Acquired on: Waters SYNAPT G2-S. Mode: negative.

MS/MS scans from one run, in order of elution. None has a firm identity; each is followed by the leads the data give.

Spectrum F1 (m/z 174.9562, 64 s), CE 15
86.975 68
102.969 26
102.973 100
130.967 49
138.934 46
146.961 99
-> Reads as inorganic or metal-containing ion. Confidence 0.80.

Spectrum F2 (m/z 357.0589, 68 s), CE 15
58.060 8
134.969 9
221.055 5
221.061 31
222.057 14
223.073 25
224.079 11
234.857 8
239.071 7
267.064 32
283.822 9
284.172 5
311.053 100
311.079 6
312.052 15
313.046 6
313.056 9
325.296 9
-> Best ion formula, uncertain: C18H13O8-. A better scan would help confirm this.

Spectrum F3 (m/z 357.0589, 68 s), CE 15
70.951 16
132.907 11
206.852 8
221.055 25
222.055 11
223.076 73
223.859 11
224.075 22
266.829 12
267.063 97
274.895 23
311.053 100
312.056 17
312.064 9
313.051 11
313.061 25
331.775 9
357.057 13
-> Best ion formula, uncertain: C18H13O8-. A better scan would help confirm this. Much of the strong signal is not assigned to this ion.

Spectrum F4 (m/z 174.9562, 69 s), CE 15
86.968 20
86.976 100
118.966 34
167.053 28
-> Reads as inorganic or metal-containing ion. A better scan would help confirm this. Confidence 0.78.

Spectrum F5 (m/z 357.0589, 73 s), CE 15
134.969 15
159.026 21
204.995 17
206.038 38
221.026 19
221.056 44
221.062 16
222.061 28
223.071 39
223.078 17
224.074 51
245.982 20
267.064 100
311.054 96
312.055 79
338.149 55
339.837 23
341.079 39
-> Best ion formula, uncertain: C18H13O8-. A better scan would help confirm this. Much of the strong signal is not assigned to this ion.

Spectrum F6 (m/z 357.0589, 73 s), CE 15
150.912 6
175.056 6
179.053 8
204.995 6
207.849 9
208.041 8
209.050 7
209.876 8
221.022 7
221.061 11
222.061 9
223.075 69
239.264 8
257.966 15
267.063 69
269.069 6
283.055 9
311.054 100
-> Best ion formula, uncertain: C18H13O8-. A better scan would help confirm this.

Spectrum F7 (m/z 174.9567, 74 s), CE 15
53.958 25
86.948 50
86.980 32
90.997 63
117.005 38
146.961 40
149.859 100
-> Reads as inorganic or metal-containing ion. A better scan would help confirm this. Confidence 0.77.

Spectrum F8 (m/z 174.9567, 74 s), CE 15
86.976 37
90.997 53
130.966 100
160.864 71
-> Reads as inorganic or metal-containing ion. A better scan would help confirm this. Confidence 0.77.

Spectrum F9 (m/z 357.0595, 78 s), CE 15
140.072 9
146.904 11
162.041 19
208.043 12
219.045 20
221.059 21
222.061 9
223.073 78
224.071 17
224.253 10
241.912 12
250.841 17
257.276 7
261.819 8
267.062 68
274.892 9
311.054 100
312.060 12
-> Best ion formula, uncertain: C18H13O8-. Much of the strong signal is not assigned to this ion.

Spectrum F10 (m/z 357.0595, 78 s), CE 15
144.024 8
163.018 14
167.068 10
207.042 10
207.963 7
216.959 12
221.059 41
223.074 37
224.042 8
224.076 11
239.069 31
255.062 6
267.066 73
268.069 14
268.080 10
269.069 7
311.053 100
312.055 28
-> Best ion formula, uncertain: C18H13O8-. A better scan would help confirm this.

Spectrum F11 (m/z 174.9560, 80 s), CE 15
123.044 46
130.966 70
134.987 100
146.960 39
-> Reads as inorganic or metal-containing ion. Confidence 0.80.

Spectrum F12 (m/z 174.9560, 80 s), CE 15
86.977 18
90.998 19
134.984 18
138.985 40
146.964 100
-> Best ion formula, uncertain: CH5O6P2-.

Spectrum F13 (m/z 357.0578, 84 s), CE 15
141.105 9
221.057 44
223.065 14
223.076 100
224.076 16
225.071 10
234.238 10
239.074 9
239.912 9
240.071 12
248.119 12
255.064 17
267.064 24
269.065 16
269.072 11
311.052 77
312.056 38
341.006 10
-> Best ion formula, uncertain: C18H13O8-. A better scan would help confirm this.

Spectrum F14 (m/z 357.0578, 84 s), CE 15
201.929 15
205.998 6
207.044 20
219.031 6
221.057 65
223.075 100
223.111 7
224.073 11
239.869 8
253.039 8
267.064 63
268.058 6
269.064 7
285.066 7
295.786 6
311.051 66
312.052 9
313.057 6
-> Best ion formula, uncertain: C18H13O8-. A better scan would help confirm this.

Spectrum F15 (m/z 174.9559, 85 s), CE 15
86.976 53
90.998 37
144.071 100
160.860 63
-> Best ion formula, uncertain: CH5O6P2-. Much of the strong signal is not assigned to this ion.

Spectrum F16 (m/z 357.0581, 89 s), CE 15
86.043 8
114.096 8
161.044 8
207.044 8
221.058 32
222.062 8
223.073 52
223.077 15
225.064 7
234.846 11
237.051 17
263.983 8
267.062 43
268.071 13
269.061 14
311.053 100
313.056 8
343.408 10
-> Best ion formula, uncertain: C18H13O8-. A better scan would help confirm this. Much of the strong signal is not assigned to this ion.

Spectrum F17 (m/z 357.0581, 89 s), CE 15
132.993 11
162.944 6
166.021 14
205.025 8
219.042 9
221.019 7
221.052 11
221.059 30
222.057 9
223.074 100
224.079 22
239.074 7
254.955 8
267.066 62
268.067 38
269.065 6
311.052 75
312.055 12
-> Best ion formula, uncertain: C18H13O8-. A better scan would help confirm this.

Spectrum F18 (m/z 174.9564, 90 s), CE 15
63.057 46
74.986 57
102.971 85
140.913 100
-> Reads as inorganic or metal-containing ion. A better scan would help confirm this. Confidence 0.78.

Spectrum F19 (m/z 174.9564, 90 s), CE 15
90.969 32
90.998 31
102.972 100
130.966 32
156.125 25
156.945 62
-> Reads as inorganic or metal-containing ion. A better scan would help confirm this. Confidence 0.78.

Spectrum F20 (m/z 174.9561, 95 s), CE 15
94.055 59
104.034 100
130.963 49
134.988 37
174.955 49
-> Best ion formula, uncertain: CH5O6P2-. Much of the strong signal is not assigned to this ion.

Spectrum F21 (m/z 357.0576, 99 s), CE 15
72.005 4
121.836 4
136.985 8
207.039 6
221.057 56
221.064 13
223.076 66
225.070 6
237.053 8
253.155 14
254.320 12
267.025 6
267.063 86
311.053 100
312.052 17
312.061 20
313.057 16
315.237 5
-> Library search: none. Ranked ion formulas (unconfirmed): C14H17N2O5S2-, score 0.27. Mass differences fit CH2O2 to 311.053.

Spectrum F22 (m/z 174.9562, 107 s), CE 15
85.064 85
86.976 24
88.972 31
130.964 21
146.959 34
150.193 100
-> Best ion formula, uncertain: CH5O6P2-. Much of the strong signal is not assigned to this ion.

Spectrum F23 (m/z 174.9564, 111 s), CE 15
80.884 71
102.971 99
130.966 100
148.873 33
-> Reads as inorganic or metal-containing ion. A better scan would help confirm this. Confidence 0.78.

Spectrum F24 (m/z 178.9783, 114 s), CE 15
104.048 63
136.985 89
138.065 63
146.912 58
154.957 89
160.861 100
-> Reads as inorganic or metal-containing ion. A better scan would help confirm this. Confidence 0.77.

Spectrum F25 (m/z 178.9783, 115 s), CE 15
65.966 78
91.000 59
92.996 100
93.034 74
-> Reads as inorganic or metal-containing ion. A better scan would help confirm this. Confidence 0.77.
